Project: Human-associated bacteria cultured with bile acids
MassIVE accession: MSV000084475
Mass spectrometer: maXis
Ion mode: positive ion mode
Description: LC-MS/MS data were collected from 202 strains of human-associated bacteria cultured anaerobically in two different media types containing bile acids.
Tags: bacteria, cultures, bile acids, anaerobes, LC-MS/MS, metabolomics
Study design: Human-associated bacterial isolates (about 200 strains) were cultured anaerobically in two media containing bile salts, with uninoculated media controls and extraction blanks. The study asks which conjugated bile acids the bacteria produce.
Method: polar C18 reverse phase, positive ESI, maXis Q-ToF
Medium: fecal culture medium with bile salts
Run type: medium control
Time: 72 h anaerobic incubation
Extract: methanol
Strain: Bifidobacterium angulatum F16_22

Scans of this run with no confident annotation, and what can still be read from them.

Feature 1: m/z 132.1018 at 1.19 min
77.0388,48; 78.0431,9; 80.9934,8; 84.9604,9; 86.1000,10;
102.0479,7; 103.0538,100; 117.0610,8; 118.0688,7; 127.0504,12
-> Ion formula probably C6H14NO2+. Some main peaks are unassigned, so the spectrum may be mixed.

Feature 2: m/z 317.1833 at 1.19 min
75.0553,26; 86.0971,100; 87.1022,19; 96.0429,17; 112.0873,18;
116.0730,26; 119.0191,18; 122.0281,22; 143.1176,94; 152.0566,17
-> C13H25N4O5+; most likely C13H24N4O5 as [M+H]+. No structure assigned. A better scan would help confirm this.
Candidates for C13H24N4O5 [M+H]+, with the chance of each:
Gly-Leu-Gln, CC(C)CC(NC(=O)CN)C(=O)NC(CCC(N)=O)C(=O)O 0.12
Gly-Ile-Gln, CCC(C)C(NC(=O)CN)C(=O)NC(CCC(N)=O)C(=O)O 0.09
other 0.79

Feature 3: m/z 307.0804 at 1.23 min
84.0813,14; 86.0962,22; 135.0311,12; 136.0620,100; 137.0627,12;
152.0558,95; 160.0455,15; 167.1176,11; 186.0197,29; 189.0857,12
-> Fragments with one fitting formula: 86.0962 C5H12N+, 84.0813 C5H10N+. Commonly read as 86.0962 (leucine or isoleucine immonium), though other structures fit.

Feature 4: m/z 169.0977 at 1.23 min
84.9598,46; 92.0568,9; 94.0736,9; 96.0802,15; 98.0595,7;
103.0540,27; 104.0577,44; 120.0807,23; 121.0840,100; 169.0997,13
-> Ion formula probably C8H13N2O2+. Some main peaks are unassigned, so the spectrum may be mixed.

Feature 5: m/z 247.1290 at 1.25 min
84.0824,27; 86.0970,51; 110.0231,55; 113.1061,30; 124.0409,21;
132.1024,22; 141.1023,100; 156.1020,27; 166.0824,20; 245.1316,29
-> C10H19N2O5+; most likely C10H18N2O5 as [M+H]+. No structure assigned. Class: Carboxylic acids and derivatives.
Candidates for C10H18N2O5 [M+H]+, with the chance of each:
aspartylleucine, CC(C)CC(NC(=O)C(N)CC(=O)O)C(=O)O 0.23
Asp-Ile, CCC(C)C(NC(=O)C(N)CC(=O)O)C(=O)O 0.06
2-[(2-amino-3-carboxypropanoyl)amino]hexanoic acid, CCCCC(NC(=O)C(N)CC(=O)O)C(=O)O 0.04
other 0.67

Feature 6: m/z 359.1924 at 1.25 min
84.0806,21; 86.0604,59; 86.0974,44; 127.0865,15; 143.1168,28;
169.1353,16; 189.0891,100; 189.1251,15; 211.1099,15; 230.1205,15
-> Ion formula probably C15H27N4O6+. A better scan would help confirm this.
Candidates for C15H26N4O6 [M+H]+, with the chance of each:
CCC(C)C(NC(=O)CNC(=O)CNC(=O)C(C)NC(C)=O)C(=O)O (in silico) 0.08
COC(=O)C(C)NC(=O)C(C)NC(=O)C(C)NC(=O)C(C)NC(C)=O 0.03
other 0.89

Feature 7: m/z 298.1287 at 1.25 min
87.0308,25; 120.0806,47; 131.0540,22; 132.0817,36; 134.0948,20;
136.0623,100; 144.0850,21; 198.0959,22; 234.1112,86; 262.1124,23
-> C14H20NO6+; most likely C14H19NO6 as [M+H]+. No structure assigned. A better scan would help confirm this.
Candidates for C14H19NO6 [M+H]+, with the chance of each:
O=C(O)C(Cc1ccccc1)NCC(=O)C(O)C(O)CO 0.16
O=C(O)C(Cc1ccccc1)NCC1(O)OCC(O)C1O 0.12
other 0.72

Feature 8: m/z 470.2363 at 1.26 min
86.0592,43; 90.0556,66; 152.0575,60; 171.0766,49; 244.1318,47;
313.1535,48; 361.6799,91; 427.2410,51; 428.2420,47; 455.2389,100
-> Fragments with one fitting formula: 90.0556 C3H8NO2+, 86.0592 C4H8NO+.

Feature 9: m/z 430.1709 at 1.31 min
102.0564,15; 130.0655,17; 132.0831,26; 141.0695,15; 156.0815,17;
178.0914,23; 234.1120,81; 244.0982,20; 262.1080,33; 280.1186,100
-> C19H28NO10+; most likely C19H27NO10 as [M+H]+. No structure assigned. A better scan would help confirm this.

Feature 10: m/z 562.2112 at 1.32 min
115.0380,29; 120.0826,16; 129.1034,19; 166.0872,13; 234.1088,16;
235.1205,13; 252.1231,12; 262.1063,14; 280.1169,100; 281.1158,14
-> Ion formula probably C24H36NO14+. A better scan would help confirm this.

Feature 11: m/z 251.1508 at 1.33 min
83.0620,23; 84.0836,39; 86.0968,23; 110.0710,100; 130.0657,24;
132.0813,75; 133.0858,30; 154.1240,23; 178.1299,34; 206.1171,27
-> Ion formula probably C12H19N4O2+. A better scan would help confirm this.

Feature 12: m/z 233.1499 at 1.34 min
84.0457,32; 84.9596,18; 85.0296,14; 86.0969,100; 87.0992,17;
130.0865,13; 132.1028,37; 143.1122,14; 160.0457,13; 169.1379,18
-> C10H21N2O4+; most likely C10H20N2O4 as [M+H]+. No structure assigned. Class: Carboxylic acids and derivatives.

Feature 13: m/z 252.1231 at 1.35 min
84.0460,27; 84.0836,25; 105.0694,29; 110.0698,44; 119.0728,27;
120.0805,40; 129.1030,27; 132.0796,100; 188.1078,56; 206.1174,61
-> C13H18NO4+; most likely C13H17NO4 as [M+H]+. No structure assigned.

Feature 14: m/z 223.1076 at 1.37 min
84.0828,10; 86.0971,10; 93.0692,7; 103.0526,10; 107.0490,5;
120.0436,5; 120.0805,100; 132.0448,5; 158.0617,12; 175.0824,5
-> C11H15N2O3+; most likely C11H14N2O3 as [M+H]+. No structure assigned.

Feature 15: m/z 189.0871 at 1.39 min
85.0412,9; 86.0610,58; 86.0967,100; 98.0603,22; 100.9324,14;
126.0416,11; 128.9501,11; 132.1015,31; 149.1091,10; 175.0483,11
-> C7H13N2O4+; most likely C7H12N2O4 as [M+H]+. No structure assigned.

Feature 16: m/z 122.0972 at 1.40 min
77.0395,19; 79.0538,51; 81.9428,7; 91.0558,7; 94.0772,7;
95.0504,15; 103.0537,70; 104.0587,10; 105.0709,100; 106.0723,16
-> Ion formula probably C8H12N+. A better scan would help confirm this.

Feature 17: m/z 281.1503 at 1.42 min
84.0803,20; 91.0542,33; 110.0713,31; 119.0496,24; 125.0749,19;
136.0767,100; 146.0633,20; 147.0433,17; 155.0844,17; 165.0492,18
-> C14H21N2O4+; most likely C14H20N2O4 as [M+H]+. No structure assigned.

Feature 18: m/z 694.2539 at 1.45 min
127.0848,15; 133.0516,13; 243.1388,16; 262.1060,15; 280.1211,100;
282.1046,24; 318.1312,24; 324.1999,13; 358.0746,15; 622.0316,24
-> Ion formula probably C29H44NO18+. A better scan would help confirm this.

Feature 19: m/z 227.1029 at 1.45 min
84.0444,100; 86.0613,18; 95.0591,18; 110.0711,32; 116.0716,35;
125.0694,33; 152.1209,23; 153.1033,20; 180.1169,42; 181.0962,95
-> Ion formula C10H15N2O4+; adduct and structure open.

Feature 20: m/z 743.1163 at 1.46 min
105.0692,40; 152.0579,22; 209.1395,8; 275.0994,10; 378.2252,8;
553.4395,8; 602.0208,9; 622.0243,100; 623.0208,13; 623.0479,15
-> Fragments with one fitting formula: 105.0692 C8H9+.

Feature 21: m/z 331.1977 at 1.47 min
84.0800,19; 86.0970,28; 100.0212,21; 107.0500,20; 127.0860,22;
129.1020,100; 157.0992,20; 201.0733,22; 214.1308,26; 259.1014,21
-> Ion formula probably C14H27N4O5+.

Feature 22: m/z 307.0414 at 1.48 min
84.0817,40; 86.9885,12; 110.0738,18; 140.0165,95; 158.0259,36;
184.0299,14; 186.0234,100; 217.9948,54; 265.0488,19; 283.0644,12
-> Ion formula probably C10H15N2O5S2+.

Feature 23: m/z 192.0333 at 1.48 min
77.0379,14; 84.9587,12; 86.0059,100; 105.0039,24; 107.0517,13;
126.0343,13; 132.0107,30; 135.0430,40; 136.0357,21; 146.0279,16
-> Ion formula probably C6H10NO4S+. A better scan would help confirm this.

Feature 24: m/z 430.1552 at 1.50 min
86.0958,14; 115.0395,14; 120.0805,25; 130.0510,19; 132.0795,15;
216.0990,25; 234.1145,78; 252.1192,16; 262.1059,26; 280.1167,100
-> Fragments with one fitting formula: 120.0805 C8H10N+, 115.0395 C5H7O3+, 86.0958 C5H12N+. Commonly read as 120.0805 (phenylalanine immonium), though other structures fit.

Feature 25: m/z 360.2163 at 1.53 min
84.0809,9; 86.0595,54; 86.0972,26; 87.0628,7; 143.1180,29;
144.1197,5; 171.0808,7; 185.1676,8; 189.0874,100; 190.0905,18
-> Ion formula probably C21H30NO4+. A better scan would help confirm this. Some main peaks are unassigned, so the spectrum may be mixed.

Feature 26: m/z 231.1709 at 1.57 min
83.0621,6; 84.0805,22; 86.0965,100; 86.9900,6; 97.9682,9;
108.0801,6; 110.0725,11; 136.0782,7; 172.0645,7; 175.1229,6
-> Ion formula probably C11H23N2O3+. Class: Carboxylic acids and derivatives.

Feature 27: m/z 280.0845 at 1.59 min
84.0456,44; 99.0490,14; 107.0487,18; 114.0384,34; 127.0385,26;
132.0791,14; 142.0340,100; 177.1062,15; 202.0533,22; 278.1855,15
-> Ion formula C10H18NO6S+; adduct and structure open. A better scan would help confirm this.

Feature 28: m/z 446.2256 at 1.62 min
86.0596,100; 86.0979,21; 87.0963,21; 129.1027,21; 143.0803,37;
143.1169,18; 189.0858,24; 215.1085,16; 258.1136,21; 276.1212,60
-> C18H32N5O8+; most likely C18H31N5O8 as [M+H]+. No structure assigned. A better scan would help confirm this.

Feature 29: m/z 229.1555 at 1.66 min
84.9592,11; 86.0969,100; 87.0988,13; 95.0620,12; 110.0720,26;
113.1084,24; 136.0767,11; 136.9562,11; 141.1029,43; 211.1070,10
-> C11H21N2O3+; most likely C11H20N2O3 as [M+H]+. No structure assigned. A better scan would help confirm this.

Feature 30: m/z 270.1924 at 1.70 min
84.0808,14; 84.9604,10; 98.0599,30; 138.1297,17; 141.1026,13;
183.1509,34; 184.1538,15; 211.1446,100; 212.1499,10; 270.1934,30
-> Ion formula probably C12H24N5O2+.
Candidates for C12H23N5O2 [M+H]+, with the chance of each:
cyclo(L-Leu-Arg), CC(C)CC1NC(=O)C(CCCNC(=N)N)NC1=O 0.39
other 0.61
